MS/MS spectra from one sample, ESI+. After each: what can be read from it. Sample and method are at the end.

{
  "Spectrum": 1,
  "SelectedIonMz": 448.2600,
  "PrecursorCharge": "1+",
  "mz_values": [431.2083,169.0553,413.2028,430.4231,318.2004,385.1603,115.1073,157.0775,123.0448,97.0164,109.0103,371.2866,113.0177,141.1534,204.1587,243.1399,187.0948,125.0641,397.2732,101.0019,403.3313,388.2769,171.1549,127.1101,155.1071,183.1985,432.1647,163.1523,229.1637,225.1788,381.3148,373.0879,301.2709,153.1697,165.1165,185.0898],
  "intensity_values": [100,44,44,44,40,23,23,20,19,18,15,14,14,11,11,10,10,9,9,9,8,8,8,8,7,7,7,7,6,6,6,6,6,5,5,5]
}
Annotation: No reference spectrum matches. No formula scored well. By mass alone: 155.1071 C9H15O2+, 123.0448 C7H7O2+. Elutes at 0.6 min.

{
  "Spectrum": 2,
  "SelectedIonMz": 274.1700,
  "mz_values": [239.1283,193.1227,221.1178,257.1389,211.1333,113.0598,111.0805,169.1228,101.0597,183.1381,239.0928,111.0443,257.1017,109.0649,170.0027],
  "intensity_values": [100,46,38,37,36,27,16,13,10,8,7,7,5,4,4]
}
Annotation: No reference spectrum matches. No formula scored well. Elutes at 1.3 min.

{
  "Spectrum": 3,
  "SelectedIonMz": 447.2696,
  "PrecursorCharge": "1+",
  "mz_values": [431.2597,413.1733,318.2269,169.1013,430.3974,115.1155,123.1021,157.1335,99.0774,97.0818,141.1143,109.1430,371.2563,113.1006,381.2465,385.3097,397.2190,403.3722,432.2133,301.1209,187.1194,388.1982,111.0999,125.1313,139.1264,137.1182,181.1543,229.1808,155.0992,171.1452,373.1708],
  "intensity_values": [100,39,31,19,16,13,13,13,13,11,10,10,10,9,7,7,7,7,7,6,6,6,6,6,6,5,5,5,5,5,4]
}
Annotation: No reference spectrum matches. No formula scored well. Neutral losses: C5H7NO3 to 318.2269. By mass alone: 169.1013 C13H13+. Elutes at 1.7 min.

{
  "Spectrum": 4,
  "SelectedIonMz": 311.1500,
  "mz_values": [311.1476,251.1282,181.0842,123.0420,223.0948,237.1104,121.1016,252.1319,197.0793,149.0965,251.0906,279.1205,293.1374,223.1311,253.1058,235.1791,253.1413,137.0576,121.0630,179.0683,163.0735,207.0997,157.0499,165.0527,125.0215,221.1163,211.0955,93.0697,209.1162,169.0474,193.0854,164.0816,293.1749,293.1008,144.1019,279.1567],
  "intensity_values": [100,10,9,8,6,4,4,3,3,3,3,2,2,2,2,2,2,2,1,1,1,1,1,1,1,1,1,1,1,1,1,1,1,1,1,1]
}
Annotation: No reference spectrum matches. No formula scored well. Neutral losses: C2H4O2 to 251.1282, C6H10O5 to 149.0965. By mass alone: 149.0965 C10H13O+, 121.1016 C9H13+, 93.0697 C7H9+. Elutes at 2.8 min.

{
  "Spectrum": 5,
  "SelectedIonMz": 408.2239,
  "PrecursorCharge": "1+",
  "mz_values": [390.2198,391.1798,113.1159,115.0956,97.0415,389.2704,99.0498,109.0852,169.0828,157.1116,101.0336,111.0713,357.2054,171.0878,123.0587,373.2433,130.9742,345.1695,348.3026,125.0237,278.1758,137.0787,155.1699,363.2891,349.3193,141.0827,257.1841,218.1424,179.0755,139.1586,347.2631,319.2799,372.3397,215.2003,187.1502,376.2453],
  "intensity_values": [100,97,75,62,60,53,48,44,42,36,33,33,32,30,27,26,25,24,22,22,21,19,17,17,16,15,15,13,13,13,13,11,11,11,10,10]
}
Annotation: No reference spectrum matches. No formula scored well. By mass alone: 171.0878 C6H11N4O2+, 125.0237 C6H5O3+. Elutes at 3.0 min.

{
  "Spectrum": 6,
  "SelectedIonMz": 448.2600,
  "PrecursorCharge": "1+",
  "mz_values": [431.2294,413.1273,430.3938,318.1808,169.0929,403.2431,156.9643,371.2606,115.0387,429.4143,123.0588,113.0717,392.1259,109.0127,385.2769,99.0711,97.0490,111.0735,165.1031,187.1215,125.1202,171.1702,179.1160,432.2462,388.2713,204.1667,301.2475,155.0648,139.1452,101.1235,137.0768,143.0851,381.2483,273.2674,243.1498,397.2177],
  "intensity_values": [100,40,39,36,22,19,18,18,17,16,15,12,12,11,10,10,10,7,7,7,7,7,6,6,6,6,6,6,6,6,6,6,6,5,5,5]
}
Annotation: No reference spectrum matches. No formula scored well. By mass alone: 165.1031 C9H13N2O+, 143.0851 C11H11+, 115.0387 C5H7O3+, 113.0717 C5H9N2O+. Elutes at 3.9 min.

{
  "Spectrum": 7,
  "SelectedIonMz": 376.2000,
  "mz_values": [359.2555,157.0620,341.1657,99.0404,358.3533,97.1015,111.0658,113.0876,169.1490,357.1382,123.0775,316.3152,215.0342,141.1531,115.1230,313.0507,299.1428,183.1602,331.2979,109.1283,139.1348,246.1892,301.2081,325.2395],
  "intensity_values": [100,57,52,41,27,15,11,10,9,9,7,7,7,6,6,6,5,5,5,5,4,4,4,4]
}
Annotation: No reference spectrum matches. No formula scored well. By mass alone: 115.1230 C6H15N2+, 97.1015 C7H13+. Elutes at 3.9 min.

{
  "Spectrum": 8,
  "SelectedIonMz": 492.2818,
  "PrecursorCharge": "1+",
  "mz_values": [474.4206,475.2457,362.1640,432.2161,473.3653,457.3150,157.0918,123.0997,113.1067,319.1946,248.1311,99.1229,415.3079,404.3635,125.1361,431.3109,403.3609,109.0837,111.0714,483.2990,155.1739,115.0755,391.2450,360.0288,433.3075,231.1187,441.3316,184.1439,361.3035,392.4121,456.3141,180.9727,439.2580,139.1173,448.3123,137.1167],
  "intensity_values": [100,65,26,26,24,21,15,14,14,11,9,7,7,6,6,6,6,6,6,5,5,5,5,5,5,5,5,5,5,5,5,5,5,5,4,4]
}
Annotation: Ion formula probably C23H42NO10+. A better scan would help confirm this. Some main peaks are unassigned, so the spectrum may be mixed. Elutes at 5.3 min.

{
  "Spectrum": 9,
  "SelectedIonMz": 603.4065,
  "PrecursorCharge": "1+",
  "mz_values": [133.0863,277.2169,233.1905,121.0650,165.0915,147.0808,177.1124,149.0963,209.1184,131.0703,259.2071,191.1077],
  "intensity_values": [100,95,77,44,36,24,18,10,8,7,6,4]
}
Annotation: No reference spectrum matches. Tentative formulas, best first: C39H55O5+ (score 0.50, explains 98%). By mass alone: 149.0963 C10H13O+, 133.0863 C6H13O3+, 121.0650 C8H9O+. Commonly read as 133.0863 (polyethylene glycol unit), though other structures fit. Elutes at 5.8 min.

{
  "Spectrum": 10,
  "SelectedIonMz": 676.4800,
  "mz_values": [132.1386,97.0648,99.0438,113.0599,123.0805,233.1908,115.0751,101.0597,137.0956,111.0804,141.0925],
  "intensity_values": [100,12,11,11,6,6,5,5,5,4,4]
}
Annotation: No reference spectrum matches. Tentative formulas, best first: C39H66NO8+ (score 0.73, explains 72%). The first would be C39H65NO8 as [M+H]+. If C39H66NO8+: assigned ions: 233.1908 C16H25O+, 132.1386 C7H18NO+, 123.0805 C8H11O+, 113.0599 C6H9O2+, 99.0438 C5H7O2+, 97.0648 C6H9O+. Elutes at 6.2 min.

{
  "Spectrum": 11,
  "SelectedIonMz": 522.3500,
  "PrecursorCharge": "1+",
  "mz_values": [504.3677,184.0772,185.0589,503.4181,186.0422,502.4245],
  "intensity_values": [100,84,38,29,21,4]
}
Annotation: Ion formula probably C26H51NO7P+. What was isolated is the M+2 isotope of that ion. Elutes at 6.7 min.

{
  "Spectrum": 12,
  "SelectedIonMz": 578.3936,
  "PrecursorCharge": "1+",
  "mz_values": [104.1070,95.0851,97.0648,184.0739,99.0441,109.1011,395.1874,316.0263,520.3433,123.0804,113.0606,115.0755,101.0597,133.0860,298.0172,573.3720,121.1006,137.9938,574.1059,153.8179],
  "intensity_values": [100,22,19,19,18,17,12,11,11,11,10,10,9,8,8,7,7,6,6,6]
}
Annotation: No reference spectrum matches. No formula scored well. By mass alone: 113.0606 C6H9O2+, 109.1011 C8H13+, 104.1070 C5H14NO+, 99.0441 C5H7O2+, 95.0851 C7H11+. Commonly read as 104.1070 (choline), though other structures fit. Elutes at 6.9 min.

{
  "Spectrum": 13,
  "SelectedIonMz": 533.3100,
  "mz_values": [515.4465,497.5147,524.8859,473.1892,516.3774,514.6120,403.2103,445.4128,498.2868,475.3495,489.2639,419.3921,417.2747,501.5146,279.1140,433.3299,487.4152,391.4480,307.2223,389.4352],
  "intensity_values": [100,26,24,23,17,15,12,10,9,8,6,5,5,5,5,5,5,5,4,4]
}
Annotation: Ion formula probably C30H45O8+. A better scan would help confirm this. Some main peaks are unassigned, so the spectrum may be mixed. Elutes at 9.9 min.

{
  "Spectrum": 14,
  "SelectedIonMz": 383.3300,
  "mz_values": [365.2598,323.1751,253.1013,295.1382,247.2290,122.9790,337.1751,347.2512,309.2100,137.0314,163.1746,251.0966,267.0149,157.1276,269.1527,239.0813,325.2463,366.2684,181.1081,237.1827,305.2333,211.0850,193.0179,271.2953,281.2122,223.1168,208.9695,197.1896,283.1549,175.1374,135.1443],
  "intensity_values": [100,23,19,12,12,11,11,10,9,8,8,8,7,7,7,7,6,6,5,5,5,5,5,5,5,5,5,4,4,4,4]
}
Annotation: Ion formula probably C27H43O+. A better scan would help confirm this. Elutes at 11.1 min.

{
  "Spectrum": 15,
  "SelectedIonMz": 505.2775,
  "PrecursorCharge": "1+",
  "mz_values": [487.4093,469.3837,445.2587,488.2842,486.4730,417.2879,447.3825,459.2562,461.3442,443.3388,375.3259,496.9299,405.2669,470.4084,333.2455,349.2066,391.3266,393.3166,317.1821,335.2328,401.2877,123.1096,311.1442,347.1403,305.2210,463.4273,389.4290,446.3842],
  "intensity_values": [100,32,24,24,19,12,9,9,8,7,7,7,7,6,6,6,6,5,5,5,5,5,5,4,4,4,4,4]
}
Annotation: Ion formula probably C26H42NaO8+. Some main peaks are unassigned, so the spectrum may be mixed. Elutes at 11.5 min.

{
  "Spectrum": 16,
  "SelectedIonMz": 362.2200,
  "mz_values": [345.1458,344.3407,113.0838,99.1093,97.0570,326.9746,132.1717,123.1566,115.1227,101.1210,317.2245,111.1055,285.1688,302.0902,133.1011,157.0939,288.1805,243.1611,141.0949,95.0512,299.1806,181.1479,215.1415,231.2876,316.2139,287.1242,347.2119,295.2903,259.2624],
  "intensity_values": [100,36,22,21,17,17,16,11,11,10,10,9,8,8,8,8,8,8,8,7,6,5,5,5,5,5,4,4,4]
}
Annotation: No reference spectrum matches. No formula scored well. By mass alone: 133.1011 C10H13+, 115.1227 C6H15N2+. Elutes at 15.7 min.

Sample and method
Instrument: LTQ Velos ETD
Run type: pooled QC
Method: LC-MS/MS lipidomics, positive mode
Data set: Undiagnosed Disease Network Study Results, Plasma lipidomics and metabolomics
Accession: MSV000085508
